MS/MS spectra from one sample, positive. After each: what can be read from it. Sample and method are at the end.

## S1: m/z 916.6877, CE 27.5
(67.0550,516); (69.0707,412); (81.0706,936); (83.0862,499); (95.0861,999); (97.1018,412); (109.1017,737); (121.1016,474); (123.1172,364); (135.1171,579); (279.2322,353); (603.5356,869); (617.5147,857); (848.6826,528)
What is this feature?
Low-mass fragments fit 109.1017 C8H13+, 97.1018 C7H13+, 95.0861 C7H11+, 83.0862 C6H11+, 81.0706 C6H9+, 69.0707 C5H9+, 67.0550 C5H7+. The spectrum may be mixed. Eluted at 17.8 min.

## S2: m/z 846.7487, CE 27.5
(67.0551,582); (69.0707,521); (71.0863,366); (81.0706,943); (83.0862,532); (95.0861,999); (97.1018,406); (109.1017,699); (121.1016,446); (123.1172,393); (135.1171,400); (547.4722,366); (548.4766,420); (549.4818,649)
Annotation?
Low-mass fragments fit 109.1017 C8H13+, 97.1018 C7H13+, 95.0861 C7H11+, 83.0862 C6H11+, 81.0706 C6H9+, 71.0863 C5H11+, 69.0707 C5H9+, 67.0551 C5H7+. Eluted at 18.1 min.

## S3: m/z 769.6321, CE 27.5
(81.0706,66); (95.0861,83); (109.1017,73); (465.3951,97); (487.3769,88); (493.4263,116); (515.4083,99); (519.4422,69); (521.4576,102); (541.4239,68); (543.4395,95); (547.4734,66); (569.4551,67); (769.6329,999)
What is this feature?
Ion formula probably C47H86NaO6+. Eluted at 17.3 min.
Annotated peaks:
769.6329 precursor
569.4551 C35H62NaO4+
543.4395 C33H60NaO4+
541.4239 C33H58NaO4+
515.4083 C31H56NaO4+
487.3769 C29H52NaO4+
109.1017 C8H13+
95.0861 C7H11+
81.0706 C6H9+

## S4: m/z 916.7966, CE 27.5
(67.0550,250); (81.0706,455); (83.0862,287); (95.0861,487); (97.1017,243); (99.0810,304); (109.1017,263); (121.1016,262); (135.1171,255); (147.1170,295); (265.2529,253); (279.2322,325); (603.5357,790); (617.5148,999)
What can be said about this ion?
Ion formula probably C57H106NO7+. Eluted at 17.2 min.
Annotated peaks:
617.5148 C39H69O5+
603.5357 C39H71O4+
279.2322 C18H31O2+
265.2529 C18H33O+
147.1170 C11H15+
109.1017 C8H13+
99.0810 C6H11O+
97.1017 C7H13+
95.0861 C7H11+
83.0862 C6H11+
81.0706 C6H9+
67.0550 C5H7+

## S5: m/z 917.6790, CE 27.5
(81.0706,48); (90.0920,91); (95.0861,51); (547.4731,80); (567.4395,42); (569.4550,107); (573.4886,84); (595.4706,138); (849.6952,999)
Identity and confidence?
Low-mass fragments fit 95.0861 C7H11+, 90.0920 C4H12NO+. Eluted at 18.4 min.

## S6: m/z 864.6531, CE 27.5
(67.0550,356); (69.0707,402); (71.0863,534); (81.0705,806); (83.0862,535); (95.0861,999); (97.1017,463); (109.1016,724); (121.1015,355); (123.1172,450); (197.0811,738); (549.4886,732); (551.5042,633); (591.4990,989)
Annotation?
Low-mass fragments fit 109.1016 C8H13+, 97.1017 C7H13+, 95.0861 C7H11+, 83.0862 C6H11+, 81.0705 C6H9+, 71.0863 C5H11+, 69.0707 C5H9+, 67.0550 C5H7+. The spectrum may be mixed. Eluted at 17.5 min.

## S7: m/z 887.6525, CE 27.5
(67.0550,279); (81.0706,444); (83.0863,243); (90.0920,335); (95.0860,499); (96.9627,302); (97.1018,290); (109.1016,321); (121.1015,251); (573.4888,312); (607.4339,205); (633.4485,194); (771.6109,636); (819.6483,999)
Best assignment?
The ion is C55H92KO6+. Likely class: Glycerolipids. This ion alone may not settle the call. Eluted at 17.1 min.
Annotated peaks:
771.6109 C50H84KO3+
573.4888 C37H65O4+
109.1016 C8H13+
97.1018 C7H13+
95.0860 C7H11+
83.0863 C6H11+
81.0706 C6H9+
67.0550 C5H7+

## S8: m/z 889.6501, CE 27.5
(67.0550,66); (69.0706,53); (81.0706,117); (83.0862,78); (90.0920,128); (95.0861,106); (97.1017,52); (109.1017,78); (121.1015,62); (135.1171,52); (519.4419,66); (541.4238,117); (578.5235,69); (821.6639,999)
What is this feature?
Low-mass fragments fit 109.1017 C8H13+, 97.1017 C7H13+, 95.0861 C7H11+, 90.0920 C4H12NO+, 83.0862 C6H11+, 81.0706 C6H9+, 69.0706 C5H9+, 67.0550 C5H7+. Eluted at 17.5 min.

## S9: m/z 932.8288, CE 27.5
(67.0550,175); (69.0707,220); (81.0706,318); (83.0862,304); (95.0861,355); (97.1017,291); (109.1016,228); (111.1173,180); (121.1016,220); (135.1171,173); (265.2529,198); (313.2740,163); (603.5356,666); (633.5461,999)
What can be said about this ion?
Ion formula probably C58H110NO7+. Eluted at 18.3 min.
Annotated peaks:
633.5461 C40H73O5+
603.5356 C39H71O4+
265.2529 C18H33O+
111.1173 C8H15+
109.1016 C8H13+
97.1017 C7H13+
95.0861 C7H11+
83.0862 C6H11+
81.0706 C6H9+
69.0707 C5H9+
67.0550 C5H7+

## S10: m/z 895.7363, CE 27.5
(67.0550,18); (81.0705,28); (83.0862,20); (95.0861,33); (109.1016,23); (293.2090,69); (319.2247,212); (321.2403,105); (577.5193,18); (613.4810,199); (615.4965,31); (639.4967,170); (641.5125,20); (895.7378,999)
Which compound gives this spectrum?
Ion formula probably C55H100NaO7+. Eluted at 17.2 min.
Annotated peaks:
895.7378 precursor
641.5125 C39H70NaO5+
639.4967 C39H68NaO5+
613.4810 C37H66NaO5+
577.5193 C35H70NaO4+
109.1016 C8H13+
95.0861 C7H11+
83.0862 C6H11+
81.0705 C6H9+
67.0550 C5H7+

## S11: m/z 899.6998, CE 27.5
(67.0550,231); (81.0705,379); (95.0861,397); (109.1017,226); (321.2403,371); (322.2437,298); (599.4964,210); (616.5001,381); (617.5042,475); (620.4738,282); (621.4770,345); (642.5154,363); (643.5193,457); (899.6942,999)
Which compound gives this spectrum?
Ion formula probably C57H94NaO6+. The selected precursor is its M+2 isotope peak. The spectrum may be mixed. Eluted at 17.1 min.

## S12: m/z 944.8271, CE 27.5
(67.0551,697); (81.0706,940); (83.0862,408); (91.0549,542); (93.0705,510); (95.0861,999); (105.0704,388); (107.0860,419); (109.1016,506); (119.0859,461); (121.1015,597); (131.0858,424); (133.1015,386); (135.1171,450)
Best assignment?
Low-mass fragments fit 133.1015 C10H13+, 131.0858 C10H11+, 119.0859 C9H11+, 109.1016 C8H13+, 107.0860 C8H11+, 105.0704 C8H9+, 95.0861 C7H11+, 93.0705 C7H9+, 91.0549 C7H7+, 83.0862 C6H11+, 81.0706 C6H9+, 67.0551 C5H7+. The spectrum may be mixed. Eluted at 18.2 min.

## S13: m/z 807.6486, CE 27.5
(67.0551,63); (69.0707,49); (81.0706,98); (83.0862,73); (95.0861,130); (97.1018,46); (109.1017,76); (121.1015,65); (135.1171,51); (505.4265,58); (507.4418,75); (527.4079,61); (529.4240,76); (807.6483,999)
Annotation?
Ion formula probably C50H88NaO6+. Eluted at 17.1 min.
Annotated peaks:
807.6483 precursor
529.4240 C32H58NaO4+
527.4079 C32H56NaO4+
109.1017 C8H13+
97.1018 C7H13+
95.0861 C7H11+
83.0862 C6H11+
81.0706 C6H9+
69.0707 C5H9+
67.0551 C5H7+

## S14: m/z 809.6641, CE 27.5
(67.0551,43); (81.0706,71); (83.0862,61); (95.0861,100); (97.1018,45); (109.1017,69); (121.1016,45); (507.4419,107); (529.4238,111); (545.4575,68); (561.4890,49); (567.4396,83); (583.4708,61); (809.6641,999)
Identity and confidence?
Ion formula probably C50H90NaO6+. Eluted at 18.0 min.
Annotated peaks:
809.6641 precursor
583.4708 C36H64NaO4+
567.4396 C35H60NaO4+
529.4238 C32H58NaO4+
109.1017 C8H13+
97.1018 C7H13+
95.0861 C7H11+
83.0862 C6H11+
81.0706 C6H9+
67.0551 C5H7+

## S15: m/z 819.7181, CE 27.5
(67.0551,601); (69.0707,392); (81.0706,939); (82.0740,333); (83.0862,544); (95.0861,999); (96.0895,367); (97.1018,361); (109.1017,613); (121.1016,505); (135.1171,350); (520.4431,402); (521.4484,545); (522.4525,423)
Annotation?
Ion formula probably C50H95N2O6+. This ion alone may not settle the call. Eluted at 17.6 min.
Annotated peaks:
522.4525 C32H60NO4+
109.1017 C8H13+
97.1018 C7H13+
95.0861 C7H11+
83.0862 C6H11+
81.0706 C6H9+
69.0707 C5H9+
67.0551 C5H7+

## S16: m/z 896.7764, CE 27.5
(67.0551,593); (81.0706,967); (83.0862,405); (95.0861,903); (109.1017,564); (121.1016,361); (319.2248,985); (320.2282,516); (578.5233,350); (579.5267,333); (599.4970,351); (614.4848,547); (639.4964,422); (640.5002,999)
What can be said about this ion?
Low-mass fragments fit 109.1017 C8H13+, 95.0861 C7H11+, 83.0862 C6H11+, 81.0706 C6H9+, 67.0551 C5H7+. Eluted at 17.7 min.

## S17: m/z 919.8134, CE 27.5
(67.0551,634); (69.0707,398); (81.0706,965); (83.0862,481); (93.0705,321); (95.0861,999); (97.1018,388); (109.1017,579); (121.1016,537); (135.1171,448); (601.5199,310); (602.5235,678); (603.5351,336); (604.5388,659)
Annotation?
Ion formula probably C57H108NO7+. The selected precursor is its M+1 isotope peak. Eluted at 17.2 min.

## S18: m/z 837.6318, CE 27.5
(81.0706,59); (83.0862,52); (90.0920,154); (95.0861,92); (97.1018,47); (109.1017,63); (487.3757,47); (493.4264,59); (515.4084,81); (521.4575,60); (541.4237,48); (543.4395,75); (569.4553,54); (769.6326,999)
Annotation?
Low-mass fragments fit 109.1017 C8H13+, 95.0861 C7H11+, 90.0920 C4H12NO+, 83.0862 C6H11+, 81.0706 C6H9+. The spectrum may be mixed. Eluted at 17.3 min.

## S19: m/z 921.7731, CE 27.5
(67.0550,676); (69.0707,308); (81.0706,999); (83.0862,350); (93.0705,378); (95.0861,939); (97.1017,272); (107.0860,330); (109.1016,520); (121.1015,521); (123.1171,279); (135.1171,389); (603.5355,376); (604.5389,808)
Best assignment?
Ion formula probably C59H102NO6+. The spectrum may be mixed. Eluted at 18.0 min.

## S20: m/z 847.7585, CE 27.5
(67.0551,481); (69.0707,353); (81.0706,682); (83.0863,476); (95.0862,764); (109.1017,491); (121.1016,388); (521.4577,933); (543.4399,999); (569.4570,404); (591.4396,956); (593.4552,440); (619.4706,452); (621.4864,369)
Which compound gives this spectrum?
The ion is C53H100NO6+. Likely class: Glycerolipids. The selected precursor is its M+1 isotope peak. The spectrum may be mixed. Eluted at 18.2 min.

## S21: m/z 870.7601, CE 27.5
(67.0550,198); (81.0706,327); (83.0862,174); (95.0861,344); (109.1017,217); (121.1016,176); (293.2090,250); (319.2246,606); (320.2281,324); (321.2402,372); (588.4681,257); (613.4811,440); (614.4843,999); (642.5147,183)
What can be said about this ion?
Low-mass fragments fit 109.1017 C8H13+, 95.0861 C7H11+, 83.0862 C6H11+, 81.0706 C6H9+, 67.0550 C5H7+. Eluted at 17.5 min.

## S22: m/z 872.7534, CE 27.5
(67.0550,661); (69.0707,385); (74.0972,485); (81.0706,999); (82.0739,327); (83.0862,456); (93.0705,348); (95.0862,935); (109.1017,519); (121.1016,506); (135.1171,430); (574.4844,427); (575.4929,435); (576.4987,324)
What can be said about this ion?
Ion formula probably C55H100NO6+. The selected precursor is its M+2 isotope peak. Eluted at 17.7 min.

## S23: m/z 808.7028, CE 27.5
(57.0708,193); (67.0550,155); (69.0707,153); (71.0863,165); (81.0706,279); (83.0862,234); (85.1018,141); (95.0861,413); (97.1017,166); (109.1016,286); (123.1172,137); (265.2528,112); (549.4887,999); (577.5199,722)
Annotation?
Ion formula probably C49H94NO7+. This ion alone may not settle the call. Eluted at 17.4 min.
Annotated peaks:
577.5199 C37H69O4+
549.4887 C35H65O4+
109.1016 C8H13+
97.1017 C7H13+
95.0861 C7H11+
85.1018 C6H13+
83.0862 C6H11+
81.0706 C6H9+
71.0863 C5H11+
69.0707 C5H9+
67.0550 C5H7+
57.0708 C4H9+

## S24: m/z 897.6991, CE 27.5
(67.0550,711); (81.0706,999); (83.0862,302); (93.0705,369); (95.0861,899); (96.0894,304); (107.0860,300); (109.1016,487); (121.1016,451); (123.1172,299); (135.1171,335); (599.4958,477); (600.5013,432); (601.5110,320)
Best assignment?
Ion formula probably C57H94NaO6+. The spectrum may be mixed. Eluted at 17.9 min.
Annotated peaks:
109.1016 C8H13+
107.0860 C8H11+
95.0861 C7H11+
93.0705 C7H9+
83.0862 C6H11+
81.0706 C6H9+
67.0550 C5H7+

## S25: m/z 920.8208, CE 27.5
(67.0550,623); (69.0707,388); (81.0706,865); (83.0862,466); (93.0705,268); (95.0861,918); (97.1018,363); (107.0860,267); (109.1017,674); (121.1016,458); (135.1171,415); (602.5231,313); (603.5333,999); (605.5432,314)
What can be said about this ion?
Ion formula probably C57H108NO7+. The selected precursor is its M+2 isotope peak. Eluted at 17.3 min.

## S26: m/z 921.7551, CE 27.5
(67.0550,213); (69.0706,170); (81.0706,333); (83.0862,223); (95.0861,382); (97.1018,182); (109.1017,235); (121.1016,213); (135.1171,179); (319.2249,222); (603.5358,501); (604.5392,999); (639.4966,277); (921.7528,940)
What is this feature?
Ion formula probably C57H102NaO7+. This scan alone may not settle the call. The spectrum may be mixed. Eluted at 17.8 min.
Annotated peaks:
921.7528 precursor
319.2249 C18H32NaO3+
109.1017 C8H13+
97.1018 C7H13+
95.0861 C7H11+
83.0862 C6H11+
81.0706 C6H9+
69.0706 C5H9+
67.0550 C5H7+

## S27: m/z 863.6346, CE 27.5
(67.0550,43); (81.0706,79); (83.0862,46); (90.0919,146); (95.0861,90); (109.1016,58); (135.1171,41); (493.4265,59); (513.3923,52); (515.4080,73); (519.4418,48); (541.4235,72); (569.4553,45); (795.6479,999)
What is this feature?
Low-mass fragments fit 109.1016 C8H13+, 95.0861 C7H11+, 90.0919 C4H12NO+, 81.0706 C6H9+. Eluted at 17.4 min.

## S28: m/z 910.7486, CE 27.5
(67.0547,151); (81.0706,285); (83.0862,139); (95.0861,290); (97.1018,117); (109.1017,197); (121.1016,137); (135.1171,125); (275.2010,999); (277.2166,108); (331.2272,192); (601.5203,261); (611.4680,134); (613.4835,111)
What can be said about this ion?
Low-mass fragments fit 109.1017 C8H13+, 97.1018 C7H13+, 95.0861 C7H11+, 83.0862 C6H11+, 81.0706 C6H9+, 67.0547 C5H7+. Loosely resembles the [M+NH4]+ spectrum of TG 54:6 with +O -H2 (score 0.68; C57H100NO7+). Eluted at 18.1 min.

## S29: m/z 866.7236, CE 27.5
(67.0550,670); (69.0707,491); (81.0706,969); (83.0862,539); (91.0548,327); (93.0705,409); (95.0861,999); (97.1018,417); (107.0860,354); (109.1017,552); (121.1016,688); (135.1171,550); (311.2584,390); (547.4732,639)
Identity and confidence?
Ion formula probably C53H97NNaO6+. This ion alone may not settle the call. Eluted at 17.2 min.
Annotated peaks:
109.1017 C8H13+
107.0860 C8H11+
97.1018 C7H13+
95.0861 C7H11+
93.0705 C7H9+
91.0548 C7H7+
83.0862 C6H11+
81.0706 C6H9+
69.0707 C5H9+
67.0550 C5H7+

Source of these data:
Species: Homo sapiens
Instrument: Thermo Q Exactive Orbitrap
Preparation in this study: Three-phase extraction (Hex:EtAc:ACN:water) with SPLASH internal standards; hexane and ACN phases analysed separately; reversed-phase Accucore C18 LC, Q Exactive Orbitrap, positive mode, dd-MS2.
Extract: hexane phase (neutral lipids)
Clinical group: healthy
Material: adipose tissue
Sample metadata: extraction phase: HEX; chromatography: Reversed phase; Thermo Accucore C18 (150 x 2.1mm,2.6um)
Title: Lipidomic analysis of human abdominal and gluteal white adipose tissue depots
